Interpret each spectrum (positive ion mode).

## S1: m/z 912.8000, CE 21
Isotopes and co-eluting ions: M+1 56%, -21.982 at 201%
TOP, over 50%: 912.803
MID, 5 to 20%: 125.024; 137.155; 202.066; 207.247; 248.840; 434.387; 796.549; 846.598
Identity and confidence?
Ion formula probably C56H107NNaO6+. This ion alone may not settle the call. Retention 11.5 min.

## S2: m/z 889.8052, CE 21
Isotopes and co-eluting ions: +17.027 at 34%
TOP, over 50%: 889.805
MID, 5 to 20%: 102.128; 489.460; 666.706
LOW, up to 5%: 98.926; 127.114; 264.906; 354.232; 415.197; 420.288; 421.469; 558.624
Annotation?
Ion formula probably C56H106NO6+. What was isolated is the M+1 isotope of that ion. Retention 11.6 min.

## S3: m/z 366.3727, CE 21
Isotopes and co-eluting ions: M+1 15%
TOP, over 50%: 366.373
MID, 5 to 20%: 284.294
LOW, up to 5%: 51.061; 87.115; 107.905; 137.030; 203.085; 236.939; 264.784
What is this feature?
Composition C24H48NO+; not identified further. A better scan would help confirm this. (p = 0.95). Retention 11.6 min.
Peaks: 284.294 = C18H38NO+; 366.373 = C24H48NO+ precursor

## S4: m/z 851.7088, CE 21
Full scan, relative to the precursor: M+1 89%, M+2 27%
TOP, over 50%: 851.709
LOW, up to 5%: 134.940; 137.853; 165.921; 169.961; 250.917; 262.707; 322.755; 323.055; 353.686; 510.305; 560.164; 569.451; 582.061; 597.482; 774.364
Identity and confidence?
Composition C53H96NaO6+; not identified further. This ion alone may not settle the call. Retention 11.6 min.

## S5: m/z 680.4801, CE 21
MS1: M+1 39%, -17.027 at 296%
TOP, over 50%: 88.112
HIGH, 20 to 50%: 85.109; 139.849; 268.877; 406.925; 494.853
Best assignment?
Composition C42H67NO4P+; not identified further. This ion alone may not settle the call. Retention 11.6 min.

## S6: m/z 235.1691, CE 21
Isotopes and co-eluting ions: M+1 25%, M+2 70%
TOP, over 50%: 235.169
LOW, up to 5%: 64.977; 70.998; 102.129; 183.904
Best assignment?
Ion formula probably C15H23O2+. Retention 11.6 min.

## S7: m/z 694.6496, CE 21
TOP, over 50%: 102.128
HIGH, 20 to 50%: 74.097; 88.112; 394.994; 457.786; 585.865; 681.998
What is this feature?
Ion formula probably C47H84NO2+. (p = 0.68). Retention 11.6 min.

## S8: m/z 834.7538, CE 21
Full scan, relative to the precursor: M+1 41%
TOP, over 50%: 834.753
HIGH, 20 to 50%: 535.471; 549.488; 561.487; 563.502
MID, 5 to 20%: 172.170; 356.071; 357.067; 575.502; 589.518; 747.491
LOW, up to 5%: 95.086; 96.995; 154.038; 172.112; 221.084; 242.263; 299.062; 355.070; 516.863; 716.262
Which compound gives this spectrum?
Composition C52H100NO6+; not identified further. Likely class: Glycerolipids. A better scan would help confirm this. (p = 0.96). Retention 11.6 min.
Peaks: 95.086 = C7H11+; 172.112 = C12H14N+; 172.170 = C10H22NO+; 535.471 = C34H63O4+; 549.488 = C35H65O4+; 561.487 = C36H65O4+; 563.502 = C36H67O4+; 575.502 = C37H67O4+; 589.518 = C38H69O4+; 834.753 = C52H100NO6+ precursor

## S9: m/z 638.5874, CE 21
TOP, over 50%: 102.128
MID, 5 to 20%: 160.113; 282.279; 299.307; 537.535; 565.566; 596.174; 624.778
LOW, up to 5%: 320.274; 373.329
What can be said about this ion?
Formula candidates: C43H76NO2+ 0.55. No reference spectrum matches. The spectrum may be mixed. Retention 11.6 min.

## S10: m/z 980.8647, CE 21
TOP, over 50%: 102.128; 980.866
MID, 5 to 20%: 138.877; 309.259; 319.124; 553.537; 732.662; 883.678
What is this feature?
Ion formula probably C63H114NO6+. (p = 0.62). Retention 11.7 min.

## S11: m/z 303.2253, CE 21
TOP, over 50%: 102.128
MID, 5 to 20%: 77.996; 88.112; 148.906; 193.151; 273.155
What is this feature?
No formula scored well. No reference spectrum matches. Retention 11.7 min.

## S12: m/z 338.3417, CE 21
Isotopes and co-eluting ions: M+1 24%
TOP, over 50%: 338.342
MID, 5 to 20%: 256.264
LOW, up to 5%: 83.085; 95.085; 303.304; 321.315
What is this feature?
Ion C22H44NO+, likely [M+H]+ of C22H43NO; structure open. (p = 0.75). Retention 11.7 min.
Peaks: 83.085 = C6H11+; 95.085 = C7H11+; 256.264 = C16H34NO+; 303.304 = C22H39+; 321.315 = C22H41O+; 338.342 = C22H44NO+ precursor
Ranked candidates for C22H43NO [M+H]+: N-cyclohexylhexadecanamide, CCCCCCCCCCCCCCCC(=O)NC1CCCCC1 (0.11); other (0.89)

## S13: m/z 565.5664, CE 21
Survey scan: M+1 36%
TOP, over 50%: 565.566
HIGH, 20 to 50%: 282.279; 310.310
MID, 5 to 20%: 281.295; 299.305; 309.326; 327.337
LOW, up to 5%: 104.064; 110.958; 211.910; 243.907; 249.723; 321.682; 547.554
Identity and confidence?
Likely N-[2-(hexadecanoylamino)ethyl]octadecanamide, CCCCCCCCCCCCCCCCCC(=O)NCCNC(=O)CCCCCCCCCCCCCCC or a close isomer (C36H72N2O2, [M+H]+). (p = 0.72). Retention 11.7 min.
Peaks: 281.295 = C18H37N2+; 282.279 = C18H36NO+; 299.305 = C18H39N2O+; 309.326 = C20H41N2+; 310.310 = C20H40NO+; 327.337 = C20H43N2O+; 565.566 = C36H73N2O2+ precursor
Ranked candidates for C36H72N2O2 [M+H]+: N-[2-(hexadecanoylamino)ethyl]octadecanamide, CCCCCCCCCCCCCCCCCC(=O)NCCNC(=O)CCCCCCCCCCCCCCC (0.72); other (0.28)

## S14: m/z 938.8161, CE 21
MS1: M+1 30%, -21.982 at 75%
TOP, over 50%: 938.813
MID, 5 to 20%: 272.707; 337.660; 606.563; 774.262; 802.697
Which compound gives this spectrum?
Ion formula probably C58H109NNaO6+. This ion alone may not settle the call. Retention 11.7 min.

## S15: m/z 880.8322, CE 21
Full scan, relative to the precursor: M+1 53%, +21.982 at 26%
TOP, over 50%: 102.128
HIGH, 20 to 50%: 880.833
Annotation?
Ion formula probably C55H110NO6+. A better scan would help confirm this. (p = 0.86). Retention 11.7 min.

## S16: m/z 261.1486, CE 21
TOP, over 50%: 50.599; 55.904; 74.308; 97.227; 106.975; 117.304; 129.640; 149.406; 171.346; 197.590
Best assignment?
Ion formula probably C16H21O3+. A better scan would help confirm this. Retention 11.7 min.

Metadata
Species: Homo sapiens; human cytomegalovirus
Acquired on: Thermo Orbitrap Exploris 240
Run details: treatment: HCMV infection with phosphonoacetic acid; method: positive mode, reversed phase C18; dose: 100 ug/mL; time: 72 hours post infection; material: cultured primary fibroblast cells; strain: primary human foreskin fibroblasts (HFF)
Project: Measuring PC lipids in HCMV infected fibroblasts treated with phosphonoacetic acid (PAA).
